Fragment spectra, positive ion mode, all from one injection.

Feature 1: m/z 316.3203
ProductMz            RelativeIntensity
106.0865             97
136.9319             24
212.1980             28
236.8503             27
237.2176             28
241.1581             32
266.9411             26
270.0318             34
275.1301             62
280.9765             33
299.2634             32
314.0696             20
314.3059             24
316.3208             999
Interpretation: Ion formula probably C19H42NO2+. Eluted at 3.8 min.

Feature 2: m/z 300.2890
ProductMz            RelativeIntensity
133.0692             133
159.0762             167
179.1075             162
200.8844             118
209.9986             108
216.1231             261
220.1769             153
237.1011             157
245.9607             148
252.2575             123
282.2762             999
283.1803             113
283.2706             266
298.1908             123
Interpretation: Ion formula C18H38NO2+; adduct and structure open. Some main peaks are unassigned, so the spectrum may be mixed. Eluted at 3.8 min.

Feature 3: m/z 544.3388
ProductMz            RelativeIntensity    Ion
124.9995             81                   C2H6O4P+
184.0732             999                  C5H15NO4P+
185.0757             84
498.4997             50
544.3395             531                  precursor
Interpretation: A weak lead: LPC 20:4, C28H50NO7P, [M+H]+. A better scan would help confirm this. Eluted at 4.0 min.

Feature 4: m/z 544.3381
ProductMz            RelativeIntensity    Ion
125.0010             48
184.0727             999                  C5H15NO4P+
185.0773             43
361.2747             62
498.4887             80
507.5056             62
544.3380             865                  precursor
Interpretation: A weak lead: LPC 20:4, C28H50NO7P, [M+H]+. A better scan would help confirm this. Eluted at 4.0 min.

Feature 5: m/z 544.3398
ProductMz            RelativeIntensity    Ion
124.9983             50
184.0732             999                  C5H15NO4P+
185.0781             87
451.4923             59
498.4909             190
507.5038             182
509.9982             51
519.0131             46
544.3411             643                  precursor
Interpretation: A weak lead: LPC 20:4, C28H50NO7P, [M+H]+. Eluted at 4.0 min.

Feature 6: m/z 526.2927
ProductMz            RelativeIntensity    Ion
133.1006             15                   C10H13+
155.0089             18                   C3H8O5P+
173.0211             19                   C3H10O6P+
216.0635             22
311.2366             27                   C22H31O+
354.2779             31                   C24H36NO+
385.2739             276                  C25H37O3+
386.2763             72
481.2315             47                   C25H38O7P+
483.2483             15                   C25H40O7P+
508.2827             179                  C27H43NO6P+
509.2823             45
524.2751             129
526.2924             999                  precursor
Interpretation: Ion C27H45NO7P+, likely [M+H]+ of C27H44NO7P; structure open. Class: Glycerophospholipids. Eluted at 4.0 min.

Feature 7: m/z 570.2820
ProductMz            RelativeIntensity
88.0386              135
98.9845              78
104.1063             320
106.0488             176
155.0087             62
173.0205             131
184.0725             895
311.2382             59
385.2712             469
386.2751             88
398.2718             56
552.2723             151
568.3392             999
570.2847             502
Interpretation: Low-mass fragments fit 106.0488 C3H8NO3+, 104.1063 C5H14NO+, 88.0386 C3H6NO2+. Eluted at 4.1 min.

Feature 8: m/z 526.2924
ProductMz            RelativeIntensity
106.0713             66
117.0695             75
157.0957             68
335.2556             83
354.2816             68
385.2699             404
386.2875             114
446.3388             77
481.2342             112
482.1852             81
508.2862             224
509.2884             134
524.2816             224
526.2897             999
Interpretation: Ion formula probably C27H45NO7P+. Eluted at 4.1 min.

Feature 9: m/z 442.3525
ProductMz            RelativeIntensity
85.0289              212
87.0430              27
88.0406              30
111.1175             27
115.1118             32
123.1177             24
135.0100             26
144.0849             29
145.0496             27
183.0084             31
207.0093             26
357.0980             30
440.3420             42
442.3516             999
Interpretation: Ion formula probably C25H48NO5+. Eluted at 4.1 min.

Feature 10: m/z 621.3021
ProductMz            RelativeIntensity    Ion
145.1007             73                   C11H13+
155.0100             95                   C3H8O5P+
203.1781             54                   C15H23+
245.2243             61
269.2272             121
287.2380             91
317.0583             76
335.0736             183
361.2731             999                  C23H37O3+
362.2766             330
363.2814             60
585.2838             50
603.2941             168
604.3029             98
Interpretation: Likely the lipid LPI 20:4 (C29H49O12P, [M+H]+). Eluted at 4.1 min.

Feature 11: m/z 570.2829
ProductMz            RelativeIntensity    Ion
88.0388              112                  C3H6NO2+
104.1065             182                  C5H14NO+
106.0491             140                  C3H8NO3+
119.0850             45                   C9H11+
155.0105             86                   C3H8O5P+
173.0219             66
184.0725             551                  C5H15NO4P+
311.2380             87
385.2732             433                  C25H37O3+
386.2764             116
398.2744             46
552.2721             118                  C28H43NO8P+
568.3391             999
570.2819             614                  precursor
Interpretation: Ion formula C28H45NO9P+; adduct and structure open. Eluted at 4.1 min.

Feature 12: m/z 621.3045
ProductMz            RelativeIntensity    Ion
93.0712              59
98.9850              115
119.0844             73                   C9H11+
129.0544             118                  C6H9O3+
143.0791             62
155.0088             87
269.2239             122
287.2352             167                  C20H31O+
361.2729             999                  C23H37O3+
362.2790             251
363.2750             60
441.2421             84
603.2922             189                  C29H48O11P+
604.2981             59
Interpretation: Likely the lipid LPI 20:4 (C29H49O12P, [M+H]+). Eluted at 4.1 min.

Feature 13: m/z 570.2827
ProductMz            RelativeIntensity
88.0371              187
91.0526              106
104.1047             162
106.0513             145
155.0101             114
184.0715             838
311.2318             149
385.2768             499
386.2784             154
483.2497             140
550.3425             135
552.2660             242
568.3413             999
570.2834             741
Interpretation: Ion formula probably C28H45NO9P+. A better scan would help confirm this. Eluted at 4.1 min.

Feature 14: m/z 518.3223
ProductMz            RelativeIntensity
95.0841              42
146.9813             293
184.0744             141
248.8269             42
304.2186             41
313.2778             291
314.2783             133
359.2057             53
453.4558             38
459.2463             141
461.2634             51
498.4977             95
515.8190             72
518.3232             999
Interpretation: Mass differences fit C3H9N to 459.2463. Eluted at 4.2 min.

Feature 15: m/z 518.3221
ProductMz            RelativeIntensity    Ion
86.0965              64                   C5H12N+
104.1063             233                  C5H14NO+
146.9816             61                   C2H5NaO4P+
162.9456             24
313.2750             118                  C22H35N+•
459.2479             601                  C21H41NaO7P+
460.2526             128
478.3271             53
515.3129             253
515.8149             260
516.3193             47
518.3210             999                  precursor
Interpretation: Likely the lipid LPC 16:0 (C24H50NO7P, [M+Na]+). Eluted at 4.3 min.

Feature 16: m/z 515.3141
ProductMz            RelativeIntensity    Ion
86.0965              70                   C5H12N+
104.1067             524                  C5H14NO+
136.9302             52
146.9789             61
163.0179             42
216.9770             45
313.2735             164                  C19H37O3+
449.2136             40
459.2491             999                  C22H39N2O6S+
460.2490             156
478.3276             71
485.7750             63
486.2891             47
515.3137             917                  precursor
Interpretation: Ion formula probably C26H47N2O6S+. This ion alone may not settle the call. Eluted at 4.4 min.

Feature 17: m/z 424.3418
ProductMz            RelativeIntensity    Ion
85.0275              185                  C4H5O2+
96.0840              8
97.0979              8
109.1014             8                    C8H13+
144.1026             19
161.1301             9
165.1631             9                    C12H21+
365.2724             17
378.7013             9
424.3415             999                  precursor
Interpretation: Ion formula C25H46NO4+; adduct and structure open. Class: Fatty Acyls. A better scan would help confirm this. Eluted at 4.4 min.

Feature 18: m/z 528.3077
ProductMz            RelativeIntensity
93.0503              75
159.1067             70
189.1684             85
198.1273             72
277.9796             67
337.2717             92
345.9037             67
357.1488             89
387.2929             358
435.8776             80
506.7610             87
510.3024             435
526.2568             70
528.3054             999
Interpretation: Ion formula probably C27H47NO7P+. A better scan would help confirm this. Eluted at 4.5 min.

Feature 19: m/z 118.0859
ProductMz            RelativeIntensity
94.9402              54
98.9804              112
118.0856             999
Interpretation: Ion formula probably C5H12NO2+. A better scan would help confirm this. Eluted at 4.5 min.

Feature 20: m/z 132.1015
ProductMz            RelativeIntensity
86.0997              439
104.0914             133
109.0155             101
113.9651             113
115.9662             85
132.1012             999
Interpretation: Ion formula C6H14NO2+; adduct and structure open. Eluted at 4.5 min.

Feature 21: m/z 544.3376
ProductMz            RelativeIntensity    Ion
86.0944              80
104.1067             375                  C5H14NO+
184.0711             73
339.2877             112                  C21H39O3+
340.2904             57
451.4829             56
485.2635             673                  C23H43NaO7P+
486.2736             142
498.4927             61
504.3460             89
507.4958             60
507.9963             59
526.4944             49
544.3374             999                  precursor
Interpretation: Likely the lipid LPC 18:1 (C26H52NO7P, [M+Na]+). Eluted at 4.6 min.

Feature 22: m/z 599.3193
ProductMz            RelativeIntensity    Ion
98.9801              65
104.1044             69
149.1358             54
155.0108             186                  C3H8O5P+
184.0704             136
339.2881             999                  C21H39O3+
340.2929             362
345.0179             57
522.7846             63
523.8466             56
563.3025             129
581.3131             173
582.3061             81
596.3713             204
Interpretation: A weak lead: LPI 18:1, C27H51O12P, [M+H]+. A better scan would help confirm this. Eluted at 4.7 min.

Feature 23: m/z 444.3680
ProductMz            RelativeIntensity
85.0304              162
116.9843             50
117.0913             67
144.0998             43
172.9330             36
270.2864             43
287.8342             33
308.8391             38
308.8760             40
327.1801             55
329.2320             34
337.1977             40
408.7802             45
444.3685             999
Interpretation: Ion formula probably C25H50NO5+. This ion alone may not settle the call. Eluted at 4.7 min.

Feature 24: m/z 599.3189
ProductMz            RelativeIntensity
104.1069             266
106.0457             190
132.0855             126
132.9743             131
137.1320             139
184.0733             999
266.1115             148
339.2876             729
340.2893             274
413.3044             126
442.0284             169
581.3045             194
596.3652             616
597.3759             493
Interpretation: Low-mass fragments fit 137.1320 C10H17+, 104.1069 C5H14NO+. Eluted at 4.7 min.

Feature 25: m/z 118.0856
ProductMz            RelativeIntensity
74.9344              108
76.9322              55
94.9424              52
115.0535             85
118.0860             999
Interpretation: Ion formula probably C5H12NO2+. A better scan would help confirm this. Eluted at 4.7 min.

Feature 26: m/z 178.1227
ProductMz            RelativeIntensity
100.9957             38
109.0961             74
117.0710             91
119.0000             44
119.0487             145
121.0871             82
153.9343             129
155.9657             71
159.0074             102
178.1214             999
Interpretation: Ion formula probably C11H16NO+. Eluted at 4.8 min.

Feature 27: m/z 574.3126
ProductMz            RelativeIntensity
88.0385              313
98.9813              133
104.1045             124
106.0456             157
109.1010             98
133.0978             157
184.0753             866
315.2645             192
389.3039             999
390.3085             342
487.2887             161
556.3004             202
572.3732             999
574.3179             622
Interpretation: Mass differences fit H2O to 556.3004. Low-mass fragments fit 109.1010 C8H13+, 88.0385 C3H6NO2+. Eluted at 4.8 min.

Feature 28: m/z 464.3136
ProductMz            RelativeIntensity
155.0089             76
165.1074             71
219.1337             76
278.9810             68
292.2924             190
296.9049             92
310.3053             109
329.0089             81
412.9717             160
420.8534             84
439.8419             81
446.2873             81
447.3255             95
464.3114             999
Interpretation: Ion formula probably C23H47NO6P+. A better scan would help confirm this. Eluted at 4.8 min.

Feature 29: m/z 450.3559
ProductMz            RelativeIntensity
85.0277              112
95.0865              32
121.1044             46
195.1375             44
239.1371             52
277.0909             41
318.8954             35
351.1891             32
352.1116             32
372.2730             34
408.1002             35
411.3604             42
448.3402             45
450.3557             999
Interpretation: Low-mass fragments fit 85.0277 C4H5O2+. Eluted at 4.8 min.

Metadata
Source: Mus musculus
Mass spectrometer: Bruker impact HD (Q-TOF)
Preparation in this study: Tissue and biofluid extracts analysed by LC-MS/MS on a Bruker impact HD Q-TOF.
Sample metadata: time: embryonic day 17.5
Dataset: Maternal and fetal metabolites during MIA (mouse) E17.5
Keywords: Microbiome, pregnancy, fetomaternal
Accession: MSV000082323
